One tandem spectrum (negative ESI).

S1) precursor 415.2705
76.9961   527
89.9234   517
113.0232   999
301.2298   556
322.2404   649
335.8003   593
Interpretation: Tentative composition C22H39O7-. Much of the strong signal is not assigned to this ion. Elutes at 21.7 min. Energy setting: 25.

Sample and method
Sample origin: Mus musculus
Instrument: Thermo Q Exactive Plus Orbitrap
Run details: material: liver; genotype: wild type; method: negative mode, reversed phase C18; treatment: 24 h fasting, no NAC; chromatography: Reversed phase; ACQUITY UPLC CSH C18 (100 x 2.1mm,1.7um)
Project: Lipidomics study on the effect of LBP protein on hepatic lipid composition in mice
